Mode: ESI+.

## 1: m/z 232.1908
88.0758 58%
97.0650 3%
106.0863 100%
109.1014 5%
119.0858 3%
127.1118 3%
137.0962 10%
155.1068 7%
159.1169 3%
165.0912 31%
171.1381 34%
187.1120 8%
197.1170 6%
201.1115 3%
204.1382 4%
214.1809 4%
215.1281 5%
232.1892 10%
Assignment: [M+H]+ of C12H25NO3; best candidate, uncertain: N,N-bis(2-hydroxyethyl)octanamide, CCCCCCCC(=O)N(CCO)CCO. Class: Fatty Acyls. RT = 390 s.
Possible structures for C12H25NO3 [M+H]+ (probability): 60% N,N-bis(2-hydroxyethyl)octanamide, CCCCCCCC(=O)N(CCO)CCO; 40% something else
Peak assignments: 232.1892 C12H26NO3+ (precursor); 214.1809 C12H24NO2+; 171.1381 C10H19O2+; 155.1068 C9H15O2+; 137.0962 C9H13O+; 109.1014 C8H13+; 106.0863 C4H12NO2+; 88.0758 C4H10NO+

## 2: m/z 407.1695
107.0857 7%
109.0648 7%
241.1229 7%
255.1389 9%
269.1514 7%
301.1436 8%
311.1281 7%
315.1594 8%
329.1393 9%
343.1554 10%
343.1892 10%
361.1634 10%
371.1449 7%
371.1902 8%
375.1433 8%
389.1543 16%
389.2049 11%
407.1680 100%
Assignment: Ion C21H27O8+, likely [M+H]+ of C21H26O8; structure open. RT = 391 s.
Peak assignments: 407.1680 C21H27O8+ (precursor); 375.1433 C20H23O7+; 329.1393 C19H21O5+; 315.1594 C19H23O4+; 311.1281 C19H19O4+; 301.1436 C18H21O4+; 255.1389 C17H19O2+; 241.1229 C16H17O2+; 109.0648 C7H9O+; 107.0857 C8H11+

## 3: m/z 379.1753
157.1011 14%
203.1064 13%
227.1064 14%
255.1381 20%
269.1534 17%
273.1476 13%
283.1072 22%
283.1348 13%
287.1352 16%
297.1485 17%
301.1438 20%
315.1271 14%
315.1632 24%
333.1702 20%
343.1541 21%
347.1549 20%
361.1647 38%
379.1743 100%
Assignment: Ion C20H27O7+, likely [M+H]+ of C20H26O7; structure open. RT = 391 s.
Peak assignments: 379.1743 C20H27O7+ (precursor); 361.1647 C20H25O6+; 343.1541 C20H23O5+; 333.1702 C19H25O5+; 301.1438 C18H21O4+; 297.1485 C19H21O3+; 269.1534 C18H21O2+; 255.1381 C17H19O2+; 227.1064 C15H15O2+; 203.1064 C13H15O2+; 157.1011 C12H13+

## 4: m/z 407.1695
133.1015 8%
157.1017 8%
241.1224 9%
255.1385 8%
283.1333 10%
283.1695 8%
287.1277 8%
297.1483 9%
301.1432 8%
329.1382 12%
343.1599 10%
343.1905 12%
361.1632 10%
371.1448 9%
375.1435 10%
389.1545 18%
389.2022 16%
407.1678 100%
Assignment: Ion C21H27O8+, likely [M+H]+ of C21H26O8; structure open. RT = 398 s.
Peak assignments: 407.1678 C21H27O8+ (precursor); 375.1435 C20H23O7+; 329.1382 C19H21O5+; 301.1432 C18H21O4+; 297.1483 C19H21O3+; 287.1277 C17H19O4+; 283.1695 C19H23O2+; 283.1333 C18H19O3+; 255.1385 C17H19O2+; 241.1224 C16H17O2+; 157.1017 C12H13+; 133.1015 C10H13+

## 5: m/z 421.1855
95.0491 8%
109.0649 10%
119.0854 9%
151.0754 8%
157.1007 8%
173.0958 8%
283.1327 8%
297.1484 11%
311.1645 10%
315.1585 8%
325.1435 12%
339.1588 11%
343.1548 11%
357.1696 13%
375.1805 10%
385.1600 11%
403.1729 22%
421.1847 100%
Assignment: Ion C22H29O8+, likely [M+H]+ of C22H28O8; structure open. A better scan would help confirm this. RT = 400 s.
Peak assignments: 421.1847 C22H29O8+ (precursor); 375.1805 C21H27O6+; 357.1696 C21H25O5+; 343.1548 C20H23O5+; 339.1588 C21H23O4+; 325.1435 C20H21O4+; 315.1585 C19H23O4+; 311.1645 C20H23O3+; 297.1484 C19H21O3+; 283.1327 C18H19O3+; 173.0958 C12H13O+; 157.1007 C12H13+; 151.0754 C9H11O2+; 119.0854 C9H11+; 109.0649 C7H9O+; 95.0491 C6H7O+

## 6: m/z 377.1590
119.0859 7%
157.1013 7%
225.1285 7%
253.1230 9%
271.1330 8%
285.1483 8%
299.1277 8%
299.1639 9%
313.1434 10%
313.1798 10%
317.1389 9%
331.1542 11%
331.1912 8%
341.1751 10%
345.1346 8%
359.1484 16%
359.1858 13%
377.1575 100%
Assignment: Ion C20H25O7+, likely [M+H]+ of C20H24O7; structure open. RT = 404 s.
Peak assignments: 377.1575 C20H25O7+ (precursor); 359.1484 C20H23O6+; 331.1542 C19H23O5+; 317.1389 C18H21O5+; 313.1434 C19H21O4+; 299.1639 C19H23O3+; 299.1277 C18H19O4+; 285.1483 C18H21O3+; 271.1330 C17H19O3+; 253.1230 C17H17O2+; 225.1285 C16H17O+; 157.1013 C12H13+; 119.0859 C9H11+

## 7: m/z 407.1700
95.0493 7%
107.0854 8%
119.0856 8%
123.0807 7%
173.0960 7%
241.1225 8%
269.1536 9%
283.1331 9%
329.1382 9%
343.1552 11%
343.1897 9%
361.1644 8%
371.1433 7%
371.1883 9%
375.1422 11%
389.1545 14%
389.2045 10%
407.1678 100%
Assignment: Ion C21H27O8+, likely [M+H]+ of C21H26O8; structure open. RT = 404 s.
Peak assignments: 407.1678 C21H27O8+ (precursor); 361.1644 C20H25O6+; 343.1552 C20H23O5+; 329.1382 C19H21O5+; 283.1331 C18H19O3+; 269.1536 C18H21O2+; 241.1225 C16H17O2+; 173.0960 C12H13O+; 119.0856 C9H11+; 107.0854 C8H11+; 95.0493 C6H7O+

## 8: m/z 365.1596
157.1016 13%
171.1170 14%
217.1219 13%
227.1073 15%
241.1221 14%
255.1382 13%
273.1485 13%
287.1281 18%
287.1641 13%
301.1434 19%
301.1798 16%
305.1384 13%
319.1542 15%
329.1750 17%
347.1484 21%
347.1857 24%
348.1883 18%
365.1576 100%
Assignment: Ion C19H25O7+, likely [M+H]+ of C19H24O7; structure open. RT = 407 s.
Peak assignments: 365.1576 C19H25O7+ (precursor); 347.1484 C19H23O6+; 319.1542 C18H23O5+; 305.1384 C17H21O5+; 301.1434 C18H21O4+; 287.1641 C18H23O3+; 287.1281 C17H19O4+; 273.1485 C17H21O3+; 255.1382 C17H19O2+; 241.1221 C16H17O2+; 227.1073 C15H15O2+; 217.1219 C14H17O2+; 171.1170 C13H15+; 157.1016 C12H13+

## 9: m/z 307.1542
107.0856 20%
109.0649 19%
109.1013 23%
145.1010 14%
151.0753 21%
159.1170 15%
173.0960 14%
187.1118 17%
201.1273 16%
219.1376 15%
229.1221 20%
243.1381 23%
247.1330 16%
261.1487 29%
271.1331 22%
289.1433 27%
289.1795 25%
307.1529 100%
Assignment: Ion C17H23O5+, likely [M+H]+ of C17H22O5; structure open. RT = 409 s.
Possible structures for C17H22O5 [M+H]+ (probability): 9% Tenulin, CC1CC2OC(=O)C3(C)C2C(OC3(C)O)C2(C)C(=O)C=CC12; 4% Arnicolide A, CC(=O)OC1C2C(CC(C)C3C=CC(=O)C31C)OC(=O)C2C; 87% something else
Peak assignments: 307.1529 C17H23O5+ (precursor); 289.1433 C17H21O4+; 271.1331 C17H19O3+; 261.1487 C16H21O3+; 247.1330 C15H19O3+; 243.1381 C16H19O2+; 229.1221 C15H17O2+; 219.1376 C14H19O2+; 201.1273 C14H17O+; 187.1118 C13H15O+; 173.0960 C12H13O+; 159.1170 C12H15+; 151.0753 C9H11O2+; 145.1010 C11H13+; 109.1013 C8H13+; 109.0649 C7H9O+; 107.0856 C8H11+

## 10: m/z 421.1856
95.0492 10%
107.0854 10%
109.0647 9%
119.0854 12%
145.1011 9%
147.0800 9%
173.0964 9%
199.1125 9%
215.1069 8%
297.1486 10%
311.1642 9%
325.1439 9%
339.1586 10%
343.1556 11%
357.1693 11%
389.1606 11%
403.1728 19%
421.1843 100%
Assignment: Ion C22H29O8+, likely [M+H]+ of C22H28O8; structure open. RT = 413 s.
Peak assignments: 421.1843 C22H29O8+ (precursor); 389.1606 C21H25O7+; 357.1693 C21H25O5+; 339.1586 C21H23O4+; 325.1439 C20H21O4+; 311.1642 C20H23O3+; 297.1486 C19H21O3+; 215.1069 C14H15O2+; 199.1125 C14H15O+; 173.0964 C12H13O+; 147.0800 C10H11O+; 145.1011 C11H13+; 119.0854 C9H11+; 109.0647 C7H9O+; 107.0854 C8H11+; 95.0492 C6H7O+

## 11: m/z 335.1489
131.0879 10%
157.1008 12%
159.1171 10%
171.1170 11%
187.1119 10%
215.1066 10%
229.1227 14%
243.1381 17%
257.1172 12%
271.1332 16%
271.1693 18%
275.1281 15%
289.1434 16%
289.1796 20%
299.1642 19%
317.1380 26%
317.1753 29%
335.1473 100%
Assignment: Composition C18H23O6+; not identified further. RT = 415 s.
Peak assignments: 335.1473 C18H23O6+ (precursor); 317.1380 C18H21O5+; 289.1434 C17H21O4+; 275.1281 C16H19O4+; 271.1332 C17H19O3+; 257.1172 C16H17O3+; 243.1381 C16H19O2+; 229.1227 C15H17O2+; 215.1066 C14H15O2+; 187.1119 C13H15O+; 171.1170 C13H15+; 159.1171 C12H15+; 157.1008 C12H13+

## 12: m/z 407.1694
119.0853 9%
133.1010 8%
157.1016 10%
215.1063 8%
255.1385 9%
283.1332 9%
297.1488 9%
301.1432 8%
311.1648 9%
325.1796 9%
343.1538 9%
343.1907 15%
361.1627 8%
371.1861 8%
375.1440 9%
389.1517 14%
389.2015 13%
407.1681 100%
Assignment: Ion formula probably C21H27O8+. RT = 417 s.
Peak assignments: 407.1681 C21H27O8+ (precursor); 375.1440 C20H23O7+; 343.1538 C20H23O5+; 311.1648 C20H23O3+; 301.1432 C18H21O4+; 297.1488 C19H21O3+; 283.1332 C18H19O3+; 255.1385 C17H19O2+; 215.1063 C14H15O2+; 157.1016 C12H13+; 133.1010 C10H13+; 119.0853 C9H11+

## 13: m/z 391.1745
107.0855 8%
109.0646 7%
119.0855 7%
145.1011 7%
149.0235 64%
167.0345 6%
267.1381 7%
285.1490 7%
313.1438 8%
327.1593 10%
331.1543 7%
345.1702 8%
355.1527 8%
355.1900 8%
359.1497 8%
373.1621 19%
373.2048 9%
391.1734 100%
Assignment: Ion C21H27O7+, likely [M+H]+ of C21H26O7; structure open. RT = 421 s.
Peak assignments: 391.1734 C21H27O7+ (precursor); 359.1497 C20H23O6+; 345.1702 C20H25O5+; 331.1543 C19H23O5+; 327.1593 C20H23O4+; 313.1438 C19H21O4+; 285.1490 C18H21O3+; 267.1381 C18H19O2+; 167.0345 C8H7O4+; 149.0235 C8H5O3+; 145.1011 C11H13+; 119.0855 C9H11+; 109.0646 C7H9O+; 107.0855 C8H11+

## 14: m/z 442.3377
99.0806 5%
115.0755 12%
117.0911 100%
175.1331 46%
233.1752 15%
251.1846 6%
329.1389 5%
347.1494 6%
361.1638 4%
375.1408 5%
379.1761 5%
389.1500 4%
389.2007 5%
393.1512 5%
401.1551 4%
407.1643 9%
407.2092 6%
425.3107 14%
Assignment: [M+NH4]+ of C21H44O8, probably PPG (7), CC(O)COC(C)COC(C)COC(C)COC(C)COC(C)COC(C)CO. Class: Organooxygen compounds. RT = 422 s.
Possible structures for C21H44O8 [M+NH4]+ (probability): 72% PPG (7), CC(O)COC(C)COC(C)COC(C)COC(C)COC(C)COC(C)CO; 4% CC(O)COCC(C)OCC(C)OCC(C)OCC(C)OCC(C)OCC(C)O; 24% something else
Peak assignments: 425.3107 C21H45O8+; 251.1846 C12H27O5+; 233.1752 C12H25O4+; 175.1331 C9H19O3+; 117.0911 C6H13O2+; 115.0755 C6H11O2+; 99.0806 C6H11O+

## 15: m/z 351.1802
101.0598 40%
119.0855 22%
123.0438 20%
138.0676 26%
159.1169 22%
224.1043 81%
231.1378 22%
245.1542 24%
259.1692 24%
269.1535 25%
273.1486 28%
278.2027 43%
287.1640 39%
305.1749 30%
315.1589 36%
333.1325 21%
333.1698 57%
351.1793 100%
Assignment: Ion C19H27O6+, likely [M+H]+ of C19H26O6; structure open. RT = 425 s.
Peak assignments: 351.1793 C19H27O6+ (precursor); 333.1698 C19H25O5+; 315.1589 C19H23O4+; 305.1749 C18H25O4+; 287.1640 C18H23O3+; 273.1486 C17H21O3+; 269.1535 C18H21O2+; 259.1692 C17H23O2+; 245.1542 C16H21O2+; 231.1378 C15H19O2+; 224.1043 C12H16O4+•; 159.1169 C12H15+; 138.0676 C8H10O2+•; 123.0438 C7H7O2+; 119.0855 C9H11+; 101.0598 C5H9O2+

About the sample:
Source given for the study: environmental samples
Acquired on: Q Exactive
Extract: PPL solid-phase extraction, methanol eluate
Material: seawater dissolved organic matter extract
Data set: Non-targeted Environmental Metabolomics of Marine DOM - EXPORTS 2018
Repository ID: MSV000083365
